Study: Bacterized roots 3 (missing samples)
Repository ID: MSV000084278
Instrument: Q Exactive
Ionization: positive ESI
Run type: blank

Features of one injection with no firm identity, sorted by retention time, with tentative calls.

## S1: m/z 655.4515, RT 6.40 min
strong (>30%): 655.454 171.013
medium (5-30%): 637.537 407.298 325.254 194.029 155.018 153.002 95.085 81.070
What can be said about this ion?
Fragments with one fitting formula: 95.085 C7H11+, 81.070 C6H9+.

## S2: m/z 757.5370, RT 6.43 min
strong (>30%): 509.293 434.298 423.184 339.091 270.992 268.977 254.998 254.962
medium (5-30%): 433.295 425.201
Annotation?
Not annotated.

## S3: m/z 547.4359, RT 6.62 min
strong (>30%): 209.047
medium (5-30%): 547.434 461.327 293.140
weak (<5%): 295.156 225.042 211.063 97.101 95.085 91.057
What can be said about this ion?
Formula candidates: C31H63O5S+ (82% of fragment height).

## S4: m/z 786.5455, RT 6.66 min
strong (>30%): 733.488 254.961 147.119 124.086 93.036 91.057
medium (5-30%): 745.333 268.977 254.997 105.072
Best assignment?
Fragments with one fitting formula: 124.086 C6H10N3+.

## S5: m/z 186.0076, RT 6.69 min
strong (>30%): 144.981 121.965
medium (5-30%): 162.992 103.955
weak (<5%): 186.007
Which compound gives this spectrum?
Likely inorganic or metal-containing ion.

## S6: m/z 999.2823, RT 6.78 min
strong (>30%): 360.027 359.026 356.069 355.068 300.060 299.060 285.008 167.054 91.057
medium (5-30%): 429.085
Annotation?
Likely siloxane background ion.

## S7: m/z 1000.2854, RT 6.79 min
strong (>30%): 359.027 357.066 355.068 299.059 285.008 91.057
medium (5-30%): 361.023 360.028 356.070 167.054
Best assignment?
Likely siloxane background ion.

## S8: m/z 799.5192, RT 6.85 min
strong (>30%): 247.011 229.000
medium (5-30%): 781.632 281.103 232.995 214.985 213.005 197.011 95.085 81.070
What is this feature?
Fragments with one fitting formula: 95.085 C7H11+, 81.070 C6H9+.

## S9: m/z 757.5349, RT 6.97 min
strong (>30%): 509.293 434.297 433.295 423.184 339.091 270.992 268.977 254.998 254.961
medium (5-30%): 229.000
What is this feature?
No annotation.

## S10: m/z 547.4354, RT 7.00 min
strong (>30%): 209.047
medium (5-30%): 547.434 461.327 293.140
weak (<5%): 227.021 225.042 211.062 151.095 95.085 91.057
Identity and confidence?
Formula candidates: C31H63O5S+ (89% of fragment height).

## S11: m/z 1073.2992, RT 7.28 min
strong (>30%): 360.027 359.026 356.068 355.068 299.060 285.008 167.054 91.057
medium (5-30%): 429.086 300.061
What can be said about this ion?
Likely siloxane background ion.

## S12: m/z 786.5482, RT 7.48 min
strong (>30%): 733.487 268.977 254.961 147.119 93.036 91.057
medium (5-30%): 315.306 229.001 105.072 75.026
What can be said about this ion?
No confident match or formula.

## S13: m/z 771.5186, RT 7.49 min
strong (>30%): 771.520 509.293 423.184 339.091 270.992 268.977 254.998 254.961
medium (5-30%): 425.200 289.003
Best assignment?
Unassigned.

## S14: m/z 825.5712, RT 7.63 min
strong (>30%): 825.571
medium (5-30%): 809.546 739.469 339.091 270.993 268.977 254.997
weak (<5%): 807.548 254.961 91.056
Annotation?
Not annotated.

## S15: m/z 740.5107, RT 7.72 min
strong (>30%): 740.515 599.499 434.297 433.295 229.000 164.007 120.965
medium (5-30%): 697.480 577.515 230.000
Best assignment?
Not annotated.

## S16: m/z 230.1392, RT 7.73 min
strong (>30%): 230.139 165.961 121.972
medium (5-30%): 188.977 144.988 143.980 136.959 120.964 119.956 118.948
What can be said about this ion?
Ion formula probably C12H16N5+. The call may need more than this one scan. Much of the strong signal is not assigned to this ion.

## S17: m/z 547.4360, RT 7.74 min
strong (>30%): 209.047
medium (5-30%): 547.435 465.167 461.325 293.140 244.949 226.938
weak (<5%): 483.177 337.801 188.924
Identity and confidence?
Formula candidates: C31H63O5S+ (44% of fragment height).

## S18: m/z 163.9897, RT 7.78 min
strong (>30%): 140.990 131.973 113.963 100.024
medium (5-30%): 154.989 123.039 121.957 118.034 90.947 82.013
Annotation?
Reads as iron adduct ion (FeC5H6N3+).

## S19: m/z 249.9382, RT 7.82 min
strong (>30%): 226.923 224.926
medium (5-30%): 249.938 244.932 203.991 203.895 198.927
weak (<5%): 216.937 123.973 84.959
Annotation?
Likely inorganic or metal-containing ion.

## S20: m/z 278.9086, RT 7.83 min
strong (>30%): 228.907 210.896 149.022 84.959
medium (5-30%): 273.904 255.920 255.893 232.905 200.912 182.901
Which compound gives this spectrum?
Likely inorganic or metal-containing ion.

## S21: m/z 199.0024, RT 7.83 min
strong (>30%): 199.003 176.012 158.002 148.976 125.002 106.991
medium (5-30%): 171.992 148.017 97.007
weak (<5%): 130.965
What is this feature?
Likely inorganic or metal-containing ion. A better scan would help confirm this.

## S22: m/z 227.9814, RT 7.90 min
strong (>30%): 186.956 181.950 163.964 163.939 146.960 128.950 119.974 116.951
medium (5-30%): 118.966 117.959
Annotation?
Likely inorganic or metal-containing ion.

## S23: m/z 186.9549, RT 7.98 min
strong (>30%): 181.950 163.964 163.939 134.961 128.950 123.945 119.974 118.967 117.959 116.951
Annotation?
Likely inorganic or metal-containing ion.

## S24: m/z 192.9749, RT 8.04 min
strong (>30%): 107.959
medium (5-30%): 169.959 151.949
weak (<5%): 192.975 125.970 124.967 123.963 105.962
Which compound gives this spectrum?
Reads as calcium adduct ion (CaC3H4N3O3Na+).

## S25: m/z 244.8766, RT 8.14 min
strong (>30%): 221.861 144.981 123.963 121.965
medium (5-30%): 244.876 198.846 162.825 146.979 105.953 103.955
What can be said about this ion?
Likely inorganic or metal-containing ion.

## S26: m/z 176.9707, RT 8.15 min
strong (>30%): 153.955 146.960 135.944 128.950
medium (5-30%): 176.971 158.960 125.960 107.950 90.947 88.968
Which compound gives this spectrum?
Likely inorganic or metal-containing ion.

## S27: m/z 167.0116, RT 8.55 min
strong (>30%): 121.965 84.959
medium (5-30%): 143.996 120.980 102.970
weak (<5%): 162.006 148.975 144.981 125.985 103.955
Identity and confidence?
Likely inorganic or metal-containing ion.

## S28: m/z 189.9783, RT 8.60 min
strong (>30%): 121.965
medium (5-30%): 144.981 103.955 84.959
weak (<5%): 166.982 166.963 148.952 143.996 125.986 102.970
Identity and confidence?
Likely inorganic or metal-containing ion.

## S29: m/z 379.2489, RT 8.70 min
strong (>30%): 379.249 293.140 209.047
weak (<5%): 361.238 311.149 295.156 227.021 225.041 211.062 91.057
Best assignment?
Formula candidates: C19H39O5S+ (86% of fragment height); C22H36ClN2O+ (79% of fragment height). Top candidate: [M+H]+ of C19H38O5S. If C19H39O5S+: peaks explained: 295.156 C13H27O5S+, 293.140 C13H25O5S+, 209.047 C7H13O5S+.

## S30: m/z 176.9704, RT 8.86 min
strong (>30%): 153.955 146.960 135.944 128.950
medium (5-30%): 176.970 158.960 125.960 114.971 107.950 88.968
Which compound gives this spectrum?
Likely inorganic or metal-containing ion.
